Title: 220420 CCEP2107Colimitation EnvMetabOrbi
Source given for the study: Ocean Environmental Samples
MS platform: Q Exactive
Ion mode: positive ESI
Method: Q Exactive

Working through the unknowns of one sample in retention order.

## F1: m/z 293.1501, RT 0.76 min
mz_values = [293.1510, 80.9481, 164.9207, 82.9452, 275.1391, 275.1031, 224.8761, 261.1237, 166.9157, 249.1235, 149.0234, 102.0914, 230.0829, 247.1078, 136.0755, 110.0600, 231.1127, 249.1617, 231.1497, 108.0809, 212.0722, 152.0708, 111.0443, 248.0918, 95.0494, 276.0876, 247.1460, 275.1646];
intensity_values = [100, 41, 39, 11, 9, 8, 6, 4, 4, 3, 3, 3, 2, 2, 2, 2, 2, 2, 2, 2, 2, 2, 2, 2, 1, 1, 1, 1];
Ion formula C15H21N2O4+; adduct and structure open. This scan alone may not settle the call.

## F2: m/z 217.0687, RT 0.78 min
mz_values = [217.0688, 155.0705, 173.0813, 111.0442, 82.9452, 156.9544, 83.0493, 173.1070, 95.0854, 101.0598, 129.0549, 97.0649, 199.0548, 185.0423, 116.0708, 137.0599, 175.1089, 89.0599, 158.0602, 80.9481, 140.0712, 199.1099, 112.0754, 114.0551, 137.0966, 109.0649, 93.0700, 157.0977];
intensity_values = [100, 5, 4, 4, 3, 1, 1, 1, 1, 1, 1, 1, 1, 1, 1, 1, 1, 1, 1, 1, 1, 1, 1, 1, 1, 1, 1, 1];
Losses from the precursor: CH4O to 185.0423. Fragments with one fitting formula: 140.0712 C7H10NO2+, 114.0551 C5H8NO2+, 112.0754 C6H10NO+, 101.0598 C5H9O2+, 93.0700 C7H9+, 89.0599 C4H9O2+. No formula scored well. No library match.

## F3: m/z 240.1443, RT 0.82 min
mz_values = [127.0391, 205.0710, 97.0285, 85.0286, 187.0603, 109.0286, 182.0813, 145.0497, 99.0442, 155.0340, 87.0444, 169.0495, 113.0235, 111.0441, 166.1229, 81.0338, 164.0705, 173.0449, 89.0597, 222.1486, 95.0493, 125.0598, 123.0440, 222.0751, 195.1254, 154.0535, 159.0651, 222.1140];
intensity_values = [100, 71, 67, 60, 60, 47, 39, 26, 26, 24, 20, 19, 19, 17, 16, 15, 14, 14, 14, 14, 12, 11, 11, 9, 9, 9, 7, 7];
Tentative composition C9H22NO6+. The call may need more than this one scan. (p = 0.80).
Annotated peaks: 81.0338 = C5H5O+; 85.0286 = C4H5O2+; 87.0444 = C4H7O2+; 89.0597 = C4H9O2+; 95.0493 = C6H7O+; 97.0285 = C5H5O2+; 99.0442 = C5H7O2+; 109.0286 = C6H5O2+; 111.0441 = C6H7O2+; 113.0235 = C5H5O3+; 123.0440 = C7H7O2+; 125.0598 = C7H9O2+; 127.0391 = C6H7O3+; 145.0497 = C6H9O4+; 159.0651 = C7H11O4+

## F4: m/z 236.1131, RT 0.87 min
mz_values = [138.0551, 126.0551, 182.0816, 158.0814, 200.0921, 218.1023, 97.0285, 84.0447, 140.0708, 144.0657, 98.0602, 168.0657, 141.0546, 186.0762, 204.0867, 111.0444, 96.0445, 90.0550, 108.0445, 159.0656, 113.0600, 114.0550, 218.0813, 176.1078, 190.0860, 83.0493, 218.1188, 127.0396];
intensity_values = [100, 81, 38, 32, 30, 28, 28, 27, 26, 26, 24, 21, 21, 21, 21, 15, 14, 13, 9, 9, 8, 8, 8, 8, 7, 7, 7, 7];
[M+H]+ of C9H17NO6; probably Methyl 2-acetamido-2-deoxy-glucopyranoside, COC1OC(CO)C(O)C(O)C1NC(C)=O or a near isomer. (p = 0.76).
Annotated peaks: 83.0493 = C5H7O+; 84.0447 = C4H6NO+; 90.0550 = C3H8NO2+; 96.0445 = C5H6NO+; 97.0285 = C5H5O2+; 98.0602 = C5H8NO+; 108.0445 = C6H6NO+; 111.0444 = C6H7O2+; 113.0600 = C6H9O2+; 114.0550 = C5H8NO2+; 126.0551 = C6H8NO2+; 127.0396 = C6H7O3+; 138.0551 = C7H8NO2+; 140.0708 = C7H10NO2+; 141.0546 = C7H9O3+; 144.0657 = C6H10NO3+; 158.0814 = C7H12NO3+; 159.0656 = C7H11O4+; 168.0657 = C8H10NO3+; 182.0816 = C9H12NO3+; 186.0762 = C8H12NO4+; 200.0921 = C9H14NO4+; 204.0867 = C8H14NO5+; 218.1023 = C9H16NO5+

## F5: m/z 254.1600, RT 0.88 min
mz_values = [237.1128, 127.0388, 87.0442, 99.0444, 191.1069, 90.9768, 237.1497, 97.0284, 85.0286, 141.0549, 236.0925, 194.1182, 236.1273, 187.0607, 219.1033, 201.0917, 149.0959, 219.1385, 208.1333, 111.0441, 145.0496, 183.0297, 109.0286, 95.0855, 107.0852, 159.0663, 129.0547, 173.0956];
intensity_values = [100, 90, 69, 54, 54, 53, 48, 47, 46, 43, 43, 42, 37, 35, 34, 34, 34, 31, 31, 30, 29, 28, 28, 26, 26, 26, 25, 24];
No formula scored well. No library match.

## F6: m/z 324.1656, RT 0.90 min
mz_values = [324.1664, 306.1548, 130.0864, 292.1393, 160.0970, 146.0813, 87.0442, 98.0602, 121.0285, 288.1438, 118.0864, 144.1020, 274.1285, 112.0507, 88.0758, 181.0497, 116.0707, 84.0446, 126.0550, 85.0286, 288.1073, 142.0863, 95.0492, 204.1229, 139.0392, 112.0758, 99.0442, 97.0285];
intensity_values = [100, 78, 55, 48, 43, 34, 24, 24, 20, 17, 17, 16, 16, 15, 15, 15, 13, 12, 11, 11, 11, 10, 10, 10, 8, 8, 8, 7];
Ion formula C13H26NO8+; adduct and structure open. This scan alone may not settle the call. (p = 0.97).
Annotated peaks: 84.0446 = C4H6NO+; 85.0286 = C4H5O2+; 87.0442 = C4H7O2+; 88.0758 = C4H10NO+; 95.0492 = C6H7O+; 97.0285 = C5H5O2+; 98.0602 = C5H8NO+; 99.0442 = C5H7O2+; 112.0758 = C6H10NO+; 116.0707 = C5H10NO2+; 118.0864 = C5H12NO2+; 121.0285 = C7H5O2+; 126.0550 = C6H8NO2+; 130.0864 = C6H12NO2+; 139.0392 = C7H7O3+; 142.0863 = C7H12NO2+; 144.1020 = C7H14NO2+; 146.0813 = C6H12NO3+; 160.0970 = C7H14NO3+; 204.1229 = C9H18NO4+; 274.1285 = C12H20NO6+; 288.1438 = C13H22NO6+; 292.1393 = C12H22NO7+; 306.1548 = C13H24NO7+; 324.1664 = C13H26NO8+ (precursor)

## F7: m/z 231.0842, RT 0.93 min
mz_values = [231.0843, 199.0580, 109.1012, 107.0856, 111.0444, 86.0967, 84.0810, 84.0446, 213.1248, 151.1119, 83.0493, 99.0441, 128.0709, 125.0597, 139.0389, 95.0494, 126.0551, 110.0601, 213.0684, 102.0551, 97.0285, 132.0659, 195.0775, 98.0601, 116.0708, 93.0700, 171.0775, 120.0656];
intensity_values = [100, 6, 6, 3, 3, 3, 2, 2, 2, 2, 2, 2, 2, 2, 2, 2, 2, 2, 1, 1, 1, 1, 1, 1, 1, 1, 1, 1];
Losses from the precursor: CH4O to 199.0580. Fragments with one fitting formula: 128.0709 C6H10NO2+, 126.0551 C6H8NO2+, 120.0656 C4H10NO3+, 110.0601 C6H8NO+, 107.0856 C8H11+, 102.0551 C4H8NO2+, 98.0601 C5H8NO+, 95.0494 C6H7O+, 93.0700 C7H9+, 84.0810 C5H10N+, 84.0446 C4H6NO+. Often a marker: 84.0810 (lysine or pipecolate immonium), 84.0446 (glutamate or glutamine fragment); isomers are possible. No formula scored well. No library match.

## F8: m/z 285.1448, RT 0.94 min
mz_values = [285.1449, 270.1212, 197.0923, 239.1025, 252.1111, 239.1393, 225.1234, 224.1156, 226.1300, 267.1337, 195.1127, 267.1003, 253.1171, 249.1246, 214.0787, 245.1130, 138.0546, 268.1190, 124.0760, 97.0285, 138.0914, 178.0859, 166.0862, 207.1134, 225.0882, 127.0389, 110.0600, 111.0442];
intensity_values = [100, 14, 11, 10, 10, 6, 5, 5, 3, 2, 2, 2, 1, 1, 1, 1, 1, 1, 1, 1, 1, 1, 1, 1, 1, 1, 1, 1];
Likely Palythene, CC=CNC1=C(OC)C(=NCC(=O)O)CC(O)(CO)C1 (C13H20N2O5, [M+H]+). Likely class: Carboxylic acids and derivatives. (p = 0.74).
Possible structures for C13H20N2O5 [M+H]+ (probability): 74% Palythene, CC=CNC1=C(OC)C(=NCC(=O)O)CC(O)(CO)C1; 26% something else
Annotated peaks: 97.0285 = C5H5O2+; 110.0600 = C6H8NO+; 111.0442 = C6H7O2+; 124.0760 = C7H10NO+; 127.0389 = C6H7O3+; 138.0546 = C7H8NO2+; 138.0914 = C8H12NO+; 166.0862 = C9H12NO2+; 178.0859 = C10H12NO2+; 195.1127 = C10H15N2O2+; 197.0923 = C9H13N2O3+; 207.1134 = C11H15N2O2+; 224.1156 = C11H16N2O3+•; 225.0882 = C10H13N2O4+; 225.1234 = C11H17N2O3+ (*N=C1CC(O)(CO)CC(NC=CC)=C1OC); 239.1025 = C11H15N2O4+; 239.1393 = C12H19N2O3+; 245.1130 = C10H17N2O5+; 249.1246 = C13H17N2O3+; 252.1111 = C12H16N2O4+•; 267.1337 = C13H19N2O4+; 268.1190 = C13H18NO5+; 270.1212 = C12H18N2O5+•; 285.1449 = C13H21N2O5+ (precursor)

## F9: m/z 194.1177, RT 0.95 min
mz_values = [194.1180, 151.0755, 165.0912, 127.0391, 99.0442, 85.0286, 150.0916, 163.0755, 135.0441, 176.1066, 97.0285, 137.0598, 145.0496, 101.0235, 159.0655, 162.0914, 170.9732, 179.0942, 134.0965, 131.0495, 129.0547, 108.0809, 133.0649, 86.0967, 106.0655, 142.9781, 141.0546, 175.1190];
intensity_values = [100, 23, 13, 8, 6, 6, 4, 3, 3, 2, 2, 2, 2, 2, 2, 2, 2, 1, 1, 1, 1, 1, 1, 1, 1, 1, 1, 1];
C11H16NO2+; most likely C11H15NO2 as [M+H]+. No structure assigned. Likely class: Tetrahydroisoquinolines. (p = 0.85).
Annotated peaks: 85.0286 = C4H5O2+; 86.0967 = C5H12N+; 97.0285 = C5H5O2+; 99.0442 = C5H7O2+; 106.0655 = C7H8N+; 108.0809 = C7H10N+; 131.0495 = C9H7O+; 133.0649 = C9H9O+; 134.0965 = C9H12N+; 135.0441 = C8H7O2+; 137.0598 = C8H9O2+; 150.0916 = C9H12NO+; 151.0755 = C9H11O2+; 162.0914 = C10H12NO+; 163.0755 = C10H11O2+; 165.0912 = C10H13O2+; 176.1066 = C11H14NO+; 194.1180 = C11H16NO2+ (precursor)

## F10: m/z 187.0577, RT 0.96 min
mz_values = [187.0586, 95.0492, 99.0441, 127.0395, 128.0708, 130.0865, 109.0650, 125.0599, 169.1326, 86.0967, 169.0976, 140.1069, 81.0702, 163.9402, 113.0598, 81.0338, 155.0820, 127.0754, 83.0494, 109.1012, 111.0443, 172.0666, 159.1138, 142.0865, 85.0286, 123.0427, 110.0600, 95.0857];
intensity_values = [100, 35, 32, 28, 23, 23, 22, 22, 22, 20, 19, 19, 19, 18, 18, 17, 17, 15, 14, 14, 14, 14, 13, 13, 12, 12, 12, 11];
Losses from the precursor: CH2O2 + H2O to 123.0427. Fragments with one fitting formula: 110.0600 C6H8NO+. No formula scored well. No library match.

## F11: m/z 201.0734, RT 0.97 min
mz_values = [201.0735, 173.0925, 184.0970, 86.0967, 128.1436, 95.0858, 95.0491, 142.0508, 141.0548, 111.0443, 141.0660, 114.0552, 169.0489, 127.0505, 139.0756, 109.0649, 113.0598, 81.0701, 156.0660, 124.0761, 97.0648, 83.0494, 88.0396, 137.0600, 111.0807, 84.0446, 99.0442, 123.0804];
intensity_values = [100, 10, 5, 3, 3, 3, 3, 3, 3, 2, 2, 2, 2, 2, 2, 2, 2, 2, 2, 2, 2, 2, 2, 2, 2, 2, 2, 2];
Fragments with one fitting formula: 156.0660 C7H10NO3+, 141.0660 C6H9N2O2+, 127.0505 C5H7N2O2+, 124.0761 C7H10NO+, 84.0446 C4H6NO+. Often a marker: 84.0446 (glutamate or glutamine fragment); isomers are possible. No formula scored well. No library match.

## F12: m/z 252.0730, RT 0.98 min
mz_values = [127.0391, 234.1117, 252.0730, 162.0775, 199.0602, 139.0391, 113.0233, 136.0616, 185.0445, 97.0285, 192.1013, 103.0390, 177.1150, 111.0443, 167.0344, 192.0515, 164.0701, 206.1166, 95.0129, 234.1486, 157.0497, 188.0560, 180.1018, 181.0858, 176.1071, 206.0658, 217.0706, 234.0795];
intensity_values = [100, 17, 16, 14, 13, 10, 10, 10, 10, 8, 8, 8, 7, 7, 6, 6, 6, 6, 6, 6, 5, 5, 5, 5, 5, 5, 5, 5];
[M+H]+ of C9H9N5O4; best candidate, uncertain: 2-(9H-purin-6-ylamino)butanedioic acid, O=C(O)CC(Nc1ncnc2[nH]cnc12)C(=O)O. Likely class: Carboxylic acids and derivatives. (p = 0.53).
Possible structures for C9H9N5O4 [M+H]+ (probability): 53% 2-(9H-purin-6-ylamino)butanedioic acid, O=C(O)CC(Nc1ncnc2[nH]cnc12)C(=O)O; 47% something else
Annotated peaks: 95.0129 = C5H3O2+; 97.0285 = C5H5O2+; 103.0390 = C4H7O3+; 111.0443 = C6H7O2+; 113.0233 = C5H5O3+; 127.0391 = C6H7O3+; 136.0616 = C5H6N5+; 162.0775 = C7H8N5+; 188.0560 = C8H6N5O+; 192.0515 = C7H6N5O2+; 252.0730 = C9H10N5O4+ (precursor)

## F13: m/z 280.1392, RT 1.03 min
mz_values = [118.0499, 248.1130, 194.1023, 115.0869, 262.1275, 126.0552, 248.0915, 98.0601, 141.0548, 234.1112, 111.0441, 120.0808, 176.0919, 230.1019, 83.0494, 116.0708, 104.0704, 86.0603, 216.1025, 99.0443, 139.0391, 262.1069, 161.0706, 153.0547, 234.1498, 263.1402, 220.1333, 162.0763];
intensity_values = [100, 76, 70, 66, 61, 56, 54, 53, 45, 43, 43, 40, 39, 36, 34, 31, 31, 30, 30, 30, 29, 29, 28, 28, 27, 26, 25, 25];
C11H22NO7+; most likely C11H21NO7 as [M+H]+. No structure assigned. (p = 0.86).
Annotated peaks: 83.0494 = C5H7O+; 86.0603 = C4H8NO+; 98.0601 = C5H8NO+; 99.0443 = C5H7O2+; 104.0704 = C4H10NO2+; 111.0441 = C6H7O2+; 116.0708 = C5H10NO2+; 118.0499 = C4H8NO3+; 120.0808 = C8H10N+; 126.0552 = C6H8NO2+; 139.0391 = C7H7O3+; 141.0548 = C7H9O3+; 153.0547 = C8H9O3+; 162.0763 = C6H12NO4+; 176.0919 = C7H14NO4+; 194.1023 = C7H16NO5+; 230.1019 = C10H16NO5+; 248.1130 = C10H18NO6+

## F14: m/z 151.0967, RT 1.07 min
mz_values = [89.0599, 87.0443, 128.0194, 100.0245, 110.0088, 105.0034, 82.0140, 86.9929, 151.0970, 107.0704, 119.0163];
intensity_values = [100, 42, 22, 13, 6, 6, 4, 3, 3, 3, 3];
Likely Triethylene glycol, OCCOCCOCCO (C6H14O4, [M+H]+). Likely class: Organooxygen compounds. (p = 0.79).
Possible structures for C6H14O4 [M+H]+ (probability): 79% Triethylene glycol, OCCOCCOCCO; 21% something else
Annotated peaks: 87.0443 = C4H7O2+; 89.0599 = C4H9O2+ (*CCOCCO); 151.0970 = C6H15O4+ (precursor)

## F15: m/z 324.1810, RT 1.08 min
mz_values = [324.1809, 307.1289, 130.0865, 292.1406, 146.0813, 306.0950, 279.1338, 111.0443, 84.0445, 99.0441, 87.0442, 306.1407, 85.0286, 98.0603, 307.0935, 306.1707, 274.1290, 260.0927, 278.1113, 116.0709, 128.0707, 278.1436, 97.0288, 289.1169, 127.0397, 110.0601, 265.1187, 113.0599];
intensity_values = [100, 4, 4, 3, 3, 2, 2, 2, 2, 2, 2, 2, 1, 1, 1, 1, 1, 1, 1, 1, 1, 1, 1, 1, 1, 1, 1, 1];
Tentative composition C17H26NO5+. This ion alone may not settle the call. (p = 0.87).
Annotated peaks: 84.0445 = C4H6NO+; 85.0286 = C4H5O2+; 87.0442 = C4H7O2+; 97.0288 = C5H5O2+; 98.0603 = C5H8NO+; 99.0441 = C5H7O2+; 110.0601 = C6H8NO+; 111.0443 = C6H7O2+; 113.0599 = C6H9O2+; 116.0709 = C5H10NO2+; 127.0397 = C6H7O3+; 128.0707 = C6H10NO2+; 130.0865 = C6H12NO2+; 146.0813 = C6H12NO3+; 306.1707 = C17H24NO4+; 324.1809 = C17H26NO5+ (precursor)

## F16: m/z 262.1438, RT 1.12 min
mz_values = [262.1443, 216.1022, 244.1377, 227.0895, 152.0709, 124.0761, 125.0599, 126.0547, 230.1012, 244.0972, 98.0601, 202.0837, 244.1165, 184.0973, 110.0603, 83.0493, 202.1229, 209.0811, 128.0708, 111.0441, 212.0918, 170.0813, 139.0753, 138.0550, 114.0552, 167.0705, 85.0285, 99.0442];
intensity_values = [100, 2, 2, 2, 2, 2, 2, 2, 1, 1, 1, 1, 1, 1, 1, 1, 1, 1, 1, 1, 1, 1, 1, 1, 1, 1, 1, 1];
C15H20NO3+; most likely C15H19NO3 as [M+H]+. No structure assigned. (p = 0.77).
Annotated peaks: 83.0493 = C5H7O+; 85.0285 = C4H5O2+; 98.0601 = C5H8NO+; 99.0442 = C5H7O2+; 110.0603 = C6H8NO+; 111.0441 = C6H7O2+; 114.0552 = C5H8NO2+; 124.0761 = C7H10NO+; 125.0599 = C7H9O2+; 126.0547 = C6H8NO2+; 128.0708 = C6H10NO2+; 138.0550 = C7H8NO2+; 139.0753 = C8H11O2+; 152.0709 = C8H10NO2+; 167.0705 = C9H11O3+; 170.0813 = C8H12NO3+; 184.0973 = C9H14NO3+; 202.1229 = C13H16NO+; 216.1022 = C13H14NO2+; 262.1443 = C15H20NO3+ (precursor)

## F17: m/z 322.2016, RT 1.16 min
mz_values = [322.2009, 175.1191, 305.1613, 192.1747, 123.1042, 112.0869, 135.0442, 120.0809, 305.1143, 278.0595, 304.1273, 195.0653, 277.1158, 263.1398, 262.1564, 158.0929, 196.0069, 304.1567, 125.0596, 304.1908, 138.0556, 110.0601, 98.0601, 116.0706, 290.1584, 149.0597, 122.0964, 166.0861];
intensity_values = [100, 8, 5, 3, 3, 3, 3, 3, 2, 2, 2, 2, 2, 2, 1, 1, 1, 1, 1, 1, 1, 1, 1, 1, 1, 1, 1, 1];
Tentative composition C18H28NO4+. This scan alone may not settle the call.

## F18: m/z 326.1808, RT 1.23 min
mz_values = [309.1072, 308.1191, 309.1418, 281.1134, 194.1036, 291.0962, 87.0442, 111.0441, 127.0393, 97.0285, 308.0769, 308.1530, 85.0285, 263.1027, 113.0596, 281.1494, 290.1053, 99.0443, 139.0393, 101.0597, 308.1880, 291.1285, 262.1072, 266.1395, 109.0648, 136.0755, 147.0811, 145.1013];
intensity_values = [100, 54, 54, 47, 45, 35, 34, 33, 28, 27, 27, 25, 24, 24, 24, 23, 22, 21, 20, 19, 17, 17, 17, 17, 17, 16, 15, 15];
Fragments with one fitting formula: 113.0596 C6H9O2+, 111.0441 C6H7O2+, 109.0648 C7H9O+, 101.0597 C5H9O2+, 99.0443 C5H7O2+, 97.0285 C5H5O2+, 87.0442 C4H7O2+, 85.0285 C4H5O2+. No formula scored well. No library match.

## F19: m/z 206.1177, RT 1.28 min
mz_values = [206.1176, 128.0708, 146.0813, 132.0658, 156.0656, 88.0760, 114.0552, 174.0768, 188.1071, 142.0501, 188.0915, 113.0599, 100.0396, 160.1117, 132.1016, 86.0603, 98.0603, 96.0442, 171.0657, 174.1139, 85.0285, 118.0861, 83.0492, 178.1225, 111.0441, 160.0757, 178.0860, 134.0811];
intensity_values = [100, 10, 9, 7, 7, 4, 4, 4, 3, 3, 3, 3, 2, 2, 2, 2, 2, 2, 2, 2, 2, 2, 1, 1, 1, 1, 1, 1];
Tentative composition C12H16NO2+. (p = 0.75).
Annotated peaks: 83.0492 = C5H7O+; 85.0285 = C4H5O2+; 86.0603 = C4H8NO+; 88.0760 = C4H10NO+; 96.0442 = C5H6NO+; 98.0603 = C5H8NO+; 100.0396 = C4H6NO2+; 111.0441 = C6H7O2+; 113.0599 = C6H9O2+; 114.0552 = C5H8NO2+; 118.0861 = C5H12NO2+; 128.0708 = C6H10NO2+; 160.0757 = C10H10NO+; 160.1117 = C11H14N+; 178.0860 = C10H12NO2+; 178.1225 = C11H16NO+; 188.1071 = C12H14NO+; 206.1176 = C12H16NO2+ (precursor)
